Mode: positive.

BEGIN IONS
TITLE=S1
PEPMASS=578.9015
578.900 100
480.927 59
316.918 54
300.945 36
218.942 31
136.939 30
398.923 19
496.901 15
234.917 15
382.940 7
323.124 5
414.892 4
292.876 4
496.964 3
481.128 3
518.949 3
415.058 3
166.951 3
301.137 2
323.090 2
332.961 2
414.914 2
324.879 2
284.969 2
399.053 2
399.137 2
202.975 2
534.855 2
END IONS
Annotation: Likely inorganic or metal-containing ion. tR 0.4 min.

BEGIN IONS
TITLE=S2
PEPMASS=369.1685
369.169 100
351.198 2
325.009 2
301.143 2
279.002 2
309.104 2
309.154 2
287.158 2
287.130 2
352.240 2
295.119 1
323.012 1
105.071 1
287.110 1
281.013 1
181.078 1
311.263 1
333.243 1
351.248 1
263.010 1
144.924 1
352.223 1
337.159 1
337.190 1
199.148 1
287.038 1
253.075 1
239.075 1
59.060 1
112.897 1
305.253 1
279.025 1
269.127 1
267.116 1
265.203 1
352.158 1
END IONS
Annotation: Tentative composition C20H26NaO5+. tR 0.5 min.

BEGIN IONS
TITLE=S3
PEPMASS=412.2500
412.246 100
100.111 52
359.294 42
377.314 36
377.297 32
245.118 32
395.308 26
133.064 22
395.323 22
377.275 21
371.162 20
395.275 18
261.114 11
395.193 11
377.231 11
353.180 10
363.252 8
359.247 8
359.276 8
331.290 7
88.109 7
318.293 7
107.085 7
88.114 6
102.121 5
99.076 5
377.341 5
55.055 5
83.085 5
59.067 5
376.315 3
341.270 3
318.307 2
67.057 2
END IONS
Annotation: Low-mass fragments fit 107.085 C8H11+, 100.111 C6H14N+, 83.085 C6H11+. tR 1.1 min.

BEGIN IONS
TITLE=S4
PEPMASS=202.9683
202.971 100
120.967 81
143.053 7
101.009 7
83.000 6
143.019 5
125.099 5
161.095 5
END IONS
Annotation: Probably not a sample metabolite as such: salt cluster ion, C4H6O4Na2K+. tR 0.5 min.

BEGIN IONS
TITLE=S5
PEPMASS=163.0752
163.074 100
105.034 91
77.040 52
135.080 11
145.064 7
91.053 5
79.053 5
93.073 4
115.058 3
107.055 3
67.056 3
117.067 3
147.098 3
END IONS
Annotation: Tentative composition C10H11O2+. Possibly formed in the source. tR 0.5 min.
Peaks:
163.074 = C10H11O2+ precursor
145.064 = C10H9O+
135.080 = C9H11O+
105.034 = C7H5O+
91.053 = C7H7+

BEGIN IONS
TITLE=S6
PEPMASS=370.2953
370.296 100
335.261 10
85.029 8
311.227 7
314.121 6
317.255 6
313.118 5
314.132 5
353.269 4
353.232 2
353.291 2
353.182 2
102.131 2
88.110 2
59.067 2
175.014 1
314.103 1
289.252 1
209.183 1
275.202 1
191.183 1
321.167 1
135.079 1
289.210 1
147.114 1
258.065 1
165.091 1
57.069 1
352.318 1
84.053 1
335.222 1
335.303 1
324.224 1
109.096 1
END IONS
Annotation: Tentative composition C21H40NO4+. tR 0.7 min.

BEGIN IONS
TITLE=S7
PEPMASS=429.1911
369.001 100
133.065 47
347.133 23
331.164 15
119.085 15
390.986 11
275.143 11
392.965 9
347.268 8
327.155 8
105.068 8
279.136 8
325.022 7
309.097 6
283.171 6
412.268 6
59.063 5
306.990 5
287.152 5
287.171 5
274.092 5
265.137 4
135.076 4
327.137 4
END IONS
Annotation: Tentative composition C24H29O7+. Another ion of the same compound would help confirm this. tR 0.5 min.

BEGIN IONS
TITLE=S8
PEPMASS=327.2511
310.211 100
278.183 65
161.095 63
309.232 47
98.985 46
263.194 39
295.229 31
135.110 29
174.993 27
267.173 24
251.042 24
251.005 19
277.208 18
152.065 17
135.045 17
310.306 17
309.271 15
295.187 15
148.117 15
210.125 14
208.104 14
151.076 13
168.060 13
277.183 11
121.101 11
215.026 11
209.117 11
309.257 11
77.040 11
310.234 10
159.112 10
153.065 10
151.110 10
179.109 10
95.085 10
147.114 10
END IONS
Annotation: Low-mass fragments fit 121.101 C9H13+, 95.085 C7H11+. tR 1.1 min.

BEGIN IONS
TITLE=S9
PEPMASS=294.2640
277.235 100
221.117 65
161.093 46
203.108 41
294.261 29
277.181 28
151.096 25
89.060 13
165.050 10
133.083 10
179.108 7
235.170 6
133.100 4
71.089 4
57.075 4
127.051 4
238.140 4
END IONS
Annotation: Precursor loses NH3 to 277.235. Low-mass fragments fit 89.060 C4H9O2+. tR 1.0 min.

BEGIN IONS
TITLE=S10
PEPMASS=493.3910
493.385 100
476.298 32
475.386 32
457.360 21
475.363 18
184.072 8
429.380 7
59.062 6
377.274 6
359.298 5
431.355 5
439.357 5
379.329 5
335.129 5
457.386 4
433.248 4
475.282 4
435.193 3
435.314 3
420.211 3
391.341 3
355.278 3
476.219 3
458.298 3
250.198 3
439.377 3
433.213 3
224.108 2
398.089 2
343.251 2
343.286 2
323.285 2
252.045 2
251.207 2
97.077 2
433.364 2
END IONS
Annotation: Tentative composition C30H53O5+. tR 1.2 min.

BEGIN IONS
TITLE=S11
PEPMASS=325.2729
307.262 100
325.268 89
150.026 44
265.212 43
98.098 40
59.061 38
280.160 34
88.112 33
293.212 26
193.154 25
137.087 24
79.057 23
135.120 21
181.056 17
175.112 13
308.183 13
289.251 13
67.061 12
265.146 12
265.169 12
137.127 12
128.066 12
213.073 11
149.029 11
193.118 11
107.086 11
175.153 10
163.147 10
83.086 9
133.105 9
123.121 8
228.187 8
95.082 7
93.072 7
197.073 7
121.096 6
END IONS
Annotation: Precursor loses H2O to 307.262, 2 H2O to 289.251. Low-mass fragments fit 107.086 C8H11+, 88.112 C5H14N+, 83.086 C6H11+, 59.061 C2H7N2+. tR 1.2 min.

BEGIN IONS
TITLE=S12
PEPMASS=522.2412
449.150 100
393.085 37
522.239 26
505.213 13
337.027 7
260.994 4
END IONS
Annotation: Candidate ion formulas, none certain: C27H37N3NaO4S+ (score 0.09, explains 100%). Precursor loses NH3 to 505.213. tR 0.9 min.

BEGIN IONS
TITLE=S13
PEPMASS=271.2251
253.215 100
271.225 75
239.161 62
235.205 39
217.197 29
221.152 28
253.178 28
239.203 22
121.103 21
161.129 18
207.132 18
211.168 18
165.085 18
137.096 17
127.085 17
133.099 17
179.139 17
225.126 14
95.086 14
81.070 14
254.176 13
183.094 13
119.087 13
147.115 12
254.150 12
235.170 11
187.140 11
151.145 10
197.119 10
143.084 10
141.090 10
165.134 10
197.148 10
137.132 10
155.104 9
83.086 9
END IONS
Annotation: Low-mass fragments fit 137.132 C10H17+. tR 0.8 min.

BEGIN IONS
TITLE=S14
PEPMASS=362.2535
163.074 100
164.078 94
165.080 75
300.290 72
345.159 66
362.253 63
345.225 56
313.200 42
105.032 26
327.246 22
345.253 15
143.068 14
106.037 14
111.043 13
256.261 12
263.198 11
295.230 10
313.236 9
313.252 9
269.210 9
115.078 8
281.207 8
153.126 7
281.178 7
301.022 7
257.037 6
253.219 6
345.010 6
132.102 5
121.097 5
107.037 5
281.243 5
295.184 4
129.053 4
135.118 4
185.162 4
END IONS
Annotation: Tentative composition C18H36NO6+. This spectrum alone may not be enough to confirm it. tR 0.9 min.

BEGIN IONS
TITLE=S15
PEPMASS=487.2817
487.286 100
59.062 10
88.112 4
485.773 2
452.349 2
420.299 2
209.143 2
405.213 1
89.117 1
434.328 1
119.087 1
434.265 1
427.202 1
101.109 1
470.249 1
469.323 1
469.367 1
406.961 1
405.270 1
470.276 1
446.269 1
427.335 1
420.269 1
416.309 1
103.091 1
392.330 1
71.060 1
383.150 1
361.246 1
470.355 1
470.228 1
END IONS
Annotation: Low-mass fragments fit 88.112 C5H14N+, 71.060 C3H7N2+. tR 0.9 min.

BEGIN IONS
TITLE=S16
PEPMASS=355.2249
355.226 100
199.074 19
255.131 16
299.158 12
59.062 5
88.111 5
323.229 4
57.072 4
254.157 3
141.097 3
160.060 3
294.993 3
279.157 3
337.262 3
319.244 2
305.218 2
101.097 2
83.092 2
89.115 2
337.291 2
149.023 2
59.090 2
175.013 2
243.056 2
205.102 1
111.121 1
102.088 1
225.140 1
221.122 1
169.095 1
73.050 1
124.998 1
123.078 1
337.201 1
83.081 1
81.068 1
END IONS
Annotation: Low-mass fragments fit 101.097 C6H13O+, 88.111 C5H14N+. tR 1.2 min.

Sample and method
Method: positive mode QTOF lipidomics
Run type: pooled QC
Project: Metabolomics Workbench ST000678 - GNPS - Functional genomics study on Non Alcoholic fatty liver disease (NAFLD)
Keywords: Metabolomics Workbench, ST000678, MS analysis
